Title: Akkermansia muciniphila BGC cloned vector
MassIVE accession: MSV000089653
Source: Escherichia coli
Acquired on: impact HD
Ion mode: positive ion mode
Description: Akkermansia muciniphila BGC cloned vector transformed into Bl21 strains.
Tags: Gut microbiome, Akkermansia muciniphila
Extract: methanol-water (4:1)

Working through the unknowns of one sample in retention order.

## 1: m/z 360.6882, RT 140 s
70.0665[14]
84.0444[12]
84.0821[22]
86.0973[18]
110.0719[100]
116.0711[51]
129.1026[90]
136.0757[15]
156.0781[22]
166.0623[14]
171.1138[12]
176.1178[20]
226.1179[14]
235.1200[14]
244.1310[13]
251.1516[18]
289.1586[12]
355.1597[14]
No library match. No formula scored well. By mass alone: 129.1026 C6H13N2O+, 116.0711 C5H10NO2+, 86.0973 C5H12N+, 84.0444 C4H6NO+.

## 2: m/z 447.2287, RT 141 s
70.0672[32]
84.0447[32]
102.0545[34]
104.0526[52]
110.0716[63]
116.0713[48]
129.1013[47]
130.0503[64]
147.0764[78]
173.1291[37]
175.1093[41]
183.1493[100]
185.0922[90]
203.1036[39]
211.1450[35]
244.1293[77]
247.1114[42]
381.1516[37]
Best ion formula, uncertain: C19H35N4O6S+. This spectrum alone may not be enough to confirm it.
Peaks:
- m/z 247.1114 C10H19N2O3S+
- m/z 244.1293 C10H18N3O4+
- m/z 211.1450 C11H19N2O2+
- m/z 203.1036 C8H15N2O4+
- m/z 185.0922 C8H13N2O3+
- m/z 183.1493 C10H19N2O+
- m/z 175.1093 C7H15N2O3+
- m/z 173.1291 C8H17N2O2+
- m/z 147.0764 C5H11N2O3+
- m/z 130.0503 C5H8NO3+
- m/z 116.0713 C5H10NO2+
- m/z 110.0716 C5H8N3+
- m/z 104.0526 C4H10NS+
- m/z 102.0545 C4H8NO2+
- m/z 84.0447 C4H6NO+

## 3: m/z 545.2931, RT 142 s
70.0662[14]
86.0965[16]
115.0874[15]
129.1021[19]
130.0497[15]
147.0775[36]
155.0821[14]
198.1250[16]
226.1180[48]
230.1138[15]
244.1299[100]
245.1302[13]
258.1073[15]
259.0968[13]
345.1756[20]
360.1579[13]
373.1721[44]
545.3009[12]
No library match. No formula scored well. By mass alone: 155.0821 C7H11N2O2+, 130.0497 C5H8NO3+, 115.0874 C5H11N2O+, 86.0965 C5H12N+.

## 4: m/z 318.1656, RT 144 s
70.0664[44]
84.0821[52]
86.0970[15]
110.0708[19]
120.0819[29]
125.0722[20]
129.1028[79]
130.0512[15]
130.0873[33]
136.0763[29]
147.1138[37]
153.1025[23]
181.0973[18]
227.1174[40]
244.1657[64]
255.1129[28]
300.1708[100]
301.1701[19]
C13H24N3O6+; most likely C13H23N3O6 as [M+H]+. No structure assigned. A better scan would help confirm this.
Peaks:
- m/z 244.1657 C11H22N3O3+
- m/z 181.0973 C9H13N2O2+
- m/z 153.1025 C8H13N2O+
- m/z 147.1138 C6H15N2O2+
- m/z 136.0763 C8H10NO+
- m/z 130.0873 C6H12NO2+
- m/z 130.0512 C5H8NO3+
- m/z 129.1028 C6H13N2O+
- m/z 125.0722 C6H9N2O+
- m/z 120.0819 C8H10N+
- m/z 110.0708 C5H8N3+
- m/z 86.0970 C5H12N+

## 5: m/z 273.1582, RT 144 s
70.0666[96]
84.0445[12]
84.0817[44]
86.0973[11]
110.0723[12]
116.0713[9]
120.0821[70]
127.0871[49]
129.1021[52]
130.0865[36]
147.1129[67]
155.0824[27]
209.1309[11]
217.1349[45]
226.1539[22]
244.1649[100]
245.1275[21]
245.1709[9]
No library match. No formula scored well. Losses from the precursor: C2H4 to 245.1275. By mass alone: 155.0824 C7H11N2O2+, 147.1129 C6H15N2O2+, 127.0871 C6H11N2O+, 116.0713 C5H10NO2+, 86.0973 C5H12N+, 84.0817 C5H10N+, 84.0445 C4H6NO+.

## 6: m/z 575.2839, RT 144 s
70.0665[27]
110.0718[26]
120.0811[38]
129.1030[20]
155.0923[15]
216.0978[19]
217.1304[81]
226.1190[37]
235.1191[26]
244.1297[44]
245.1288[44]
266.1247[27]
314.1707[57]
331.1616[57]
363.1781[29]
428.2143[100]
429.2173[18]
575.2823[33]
Likely NC(=O)CCC(NC(=O)C1CCCN1C(=O)C1CCCN1C(=O)C(N)Cc1ccccc1)C(=O)NC(CO)C(=O)O or a close isomer (C27H38N6O8, [M+H]+). Class: Polypeptides.
Peaks:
- m/z 575.2823 C27H39N6O8+ precursor
- m/z 428.2143 C18H30N5O7+
- m/z 331.1616 C13H23N4O6+
- m/z 245.1288 C14H17N2O2+
- m/z 244.1297 C10H18N3O4+
- m/z 226.1190 C10H16N3O3+
- m/z 217.1304 C8H17N4O3+
- m/z 216.0978 C8H14N3O4+
- m/z 129.1030 C6H13N2O+
- m/z 120.0811 C8H10N+
- m/z 110.0718 C5H8N3+
Ranked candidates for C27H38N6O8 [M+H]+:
- NC(=O)CCC(NC(=O)C1CCCN1C(=O)C1CCCN1C(=O)C(N)Cc1ccccc1)C(=O)NC(CO)C(=O)O 0.72
- something else 0.28

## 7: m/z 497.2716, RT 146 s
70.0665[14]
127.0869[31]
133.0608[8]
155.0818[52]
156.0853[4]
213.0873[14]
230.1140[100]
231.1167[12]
[M+H]+ of C22H36N6O7; a weak lead is CCC(C)C(NC(=O)C1CCCN1C(=O)CN)C(=O)N1CCCC1C(=O)NC(CC(N)=O)C(=O)O or something close to it. Class: Polypeptides.
Peaks:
- m/z 230.1140 C9H16N3O4+
- m/z 213.0873 C9H13N2O4+
- m/z 155.0818 C7H11N2O2+
- m/z 133.0608 C4H9N2O3+
- m/z 127.0869 C6H11N2O+
Ranked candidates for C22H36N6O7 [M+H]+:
- CCC(C)C(NC(=O)C1CCCN1C(=O)CN)C(=O)N1CCCC1C(=O)NC(CC(N)=O)C(=O)O 0.30
- CC(C)CC(NC(=O)C1CCCN1C(=O)CN)C(=O)N1CCCC1C(=O)NC(CC(N)=O)C(=O)O (in silico) 0.10
- something else 0.60

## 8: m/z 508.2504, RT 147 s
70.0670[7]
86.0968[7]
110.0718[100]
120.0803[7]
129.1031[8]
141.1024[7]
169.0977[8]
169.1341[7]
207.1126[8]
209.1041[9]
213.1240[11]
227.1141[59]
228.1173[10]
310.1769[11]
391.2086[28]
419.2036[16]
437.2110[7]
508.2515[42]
C22H34N7O7+; most likely C22H33N7O7 as [M+H]+. No structure assigned.
Peaks:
- m/z 508.2515 C22H34N7O7+ precursor
- m/z 419.2036 C19H27N6O5+
- m/z 391.2086 C18H27N6O4+
- m/z 310.1769 C15H24N3O4+
- m/z 213.1240 C10H17N2O3+
- m/z 209.1041 C9H13N4O2+
- m/z 169.1341 C9H17N2O+
- m/z 169.0977 C8H13N2O2+
- m/z 141.1024 C7H13N2O+
- m/z 129.1031 C6H13N2O+
- m/z 120.0803 C8H10N+
- m/z 110.0718 C5H8N3+
- m/z 86.0968 C5H12N+
Ranked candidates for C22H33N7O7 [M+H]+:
- CCC(C)C(NC(=O)CNC(=O)C1CCC(=O)N1)C(=O)NC(Cc1cnc[nH]1)C(=O)NC(C)C(=O)O (in silico) 0.21
- something else 0.79

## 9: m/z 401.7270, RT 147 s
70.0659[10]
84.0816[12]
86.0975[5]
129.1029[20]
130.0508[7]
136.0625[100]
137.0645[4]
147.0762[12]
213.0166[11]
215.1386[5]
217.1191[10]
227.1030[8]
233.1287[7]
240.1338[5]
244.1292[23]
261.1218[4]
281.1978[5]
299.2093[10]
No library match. No formula scored well. By mass alone: 147.0762 C5H11N2O3+, 130.0508 C5H8NO3+, 129.1029 C6H13N2O+, 84.0816 C5H10N+, 70.0659 C4H8N+.

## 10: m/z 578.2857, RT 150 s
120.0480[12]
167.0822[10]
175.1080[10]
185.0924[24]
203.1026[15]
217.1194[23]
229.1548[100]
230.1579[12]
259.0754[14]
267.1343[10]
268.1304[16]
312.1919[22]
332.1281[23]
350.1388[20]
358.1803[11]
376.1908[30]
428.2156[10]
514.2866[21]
C24H44N5O9S+; most likely C24H43N5O9S as [M+H]+. No structure assigned.
Peaks:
- m/z 514.2866 C23H40N5O8+
- m/z 428.2156 C18H30N5O7+
- m/z 376.1908 C16H30N3O5S+
- m/z 358.1803 C16H28N3O4S+
- m/z 350.1388 C13H24N3O6S+
- m/z 332.1281 C13H22N3O5S+
- m/z 268.1304 C12H18N3O4+
- m/z 267.1343 C13H19N2O4+
- m/z 229.1548 C11H21N2O3+
- m/z 217.1194 C9H17N2O4+
- m/z 203.1026 C8H15N2O4+
- m/z 185.0924 C8H13N2O3+
- m/z 175.1080 C7H15N2O3+
- m/z 167.0822 C8H11N2O2+
- m/z 120.0480 C4H10NOS+

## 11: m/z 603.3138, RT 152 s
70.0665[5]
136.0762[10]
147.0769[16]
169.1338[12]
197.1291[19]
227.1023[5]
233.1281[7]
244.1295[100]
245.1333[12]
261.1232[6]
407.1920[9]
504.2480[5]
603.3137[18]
Likely CC(C)C(N)C(=O)N1CCCC1C(=O)NC(Cc1ccc(O)cc1)C(=O)N1CCCC1C(=O)NC(CCC(N)=O)C(=O)O or a close isomer (C29H42N6O8, [M+H]+).
Peaks:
- m/z 603.3137 C29H43N6O8+ precursor
- m/z 504.2480 C24H34N5O7+
- m/z 407.1920 C14H27N6O8+
- m/z 244.1295 C10H18N3O4+
- m/z 197.1291 C10H17N2O2+
- m/z 169.1338 C9H17N2O+
- m/z 147.0769 C5H11N2O3+
- m/z 136.0762 C8H10NO+
Ranked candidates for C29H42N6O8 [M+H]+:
- CC(C)C(N)C(=O)N1CCCC1C(=O)NC(Cc1ccc(O)cc1)C(=O)N1CCCC1C(=O)NC(CCC(N)=O)C(=O)O 0.78
- something else 0.22

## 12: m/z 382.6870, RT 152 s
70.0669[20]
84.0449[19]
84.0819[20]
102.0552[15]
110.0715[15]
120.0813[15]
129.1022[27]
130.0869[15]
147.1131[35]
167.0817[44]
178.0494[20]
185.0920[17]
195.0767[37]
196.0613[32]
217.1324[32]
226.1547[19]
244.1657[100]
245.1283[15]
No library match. No formula scored well. By mass alone: 147.1131 C6H15N2O2+, 130.0869 C6H12NO2+, 120.0813 C8H10N+, 110.0715 C5H8N3+, 102.0552 C4H8NO2+, 84.0449 C4H6NO+.

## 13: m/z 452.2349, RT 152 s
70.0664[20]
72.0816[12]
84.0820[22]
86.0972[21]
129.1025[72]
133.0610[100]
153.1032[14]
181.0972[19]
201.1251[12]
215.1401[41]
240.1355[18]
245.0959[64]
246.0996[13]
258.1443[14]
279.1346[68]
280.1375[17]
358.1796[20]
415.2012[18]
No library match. No formula scored well. By mass alone: 153.1032 C8H13N2O+, 86.0972 C5H12N+, 72.0816 C4H10N+.

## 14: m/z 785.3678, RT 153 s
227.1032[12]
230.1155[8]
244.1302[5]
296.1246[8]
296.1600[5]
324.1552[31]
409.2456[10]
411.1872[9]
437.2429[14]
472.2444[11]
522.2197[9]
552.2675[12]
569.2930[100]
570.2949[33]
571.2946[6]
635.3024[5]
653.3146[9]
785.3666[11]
Best ion formula, uncertain: C33H53N8O14+.
Peaks:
- m/z 785.3666 C33H53N8O14+ precursor
- m/z 296.1246 C13H18N3O5+
- m/z 244.1302 C10H18N3O4+
- m/z 230.1155 C10H12N7+
- m/z 227.1032 C10H15N2O4+

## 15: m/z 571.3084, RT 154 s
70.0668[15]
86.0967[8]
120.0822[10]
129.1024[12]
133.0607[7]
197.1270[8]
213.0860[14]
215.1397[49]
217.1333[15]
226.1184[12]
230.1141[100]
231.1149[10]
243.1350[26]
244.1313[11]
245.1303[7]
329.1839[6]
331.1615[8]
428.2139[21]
[M+H]+ of C25H42N6O9; a weak lead is CCC(C)C(NC(=O)C(N)CCC(=O)O)C(=O)NC(C(=O)N1CCCC1C(=O)NC(CC(N)=O)C(=O)O)C(C)C or something close to it.
Peaks:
- m/z 428.2139 C18H30N5O7+
- m/z 331.1615 C13H23N4O6+
- m/z 329.1839 C14H25N4O5+
- m/z 245.1303 C14H17N2O2+
- m/z 230.1141 C9H16N3O4+
- m/z 215.1397 C10H19N2O3+
- m/z 133.0607 C4H9N2O3+
- m/z 129.1024 C6H13N2O+
- m/z 120.0822 C8H10N+
- m/z 86.0967 C5H12N+
Ranked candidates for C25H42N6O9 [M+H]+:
- CCC(C)C(NC(=O)C(N)CCC(=O)O)C(=O)NC(C(=O)N1CCCC1C(=O)NC(CC(N)=O)C(=O)O)C(C)C 0.13
- something else 0.87
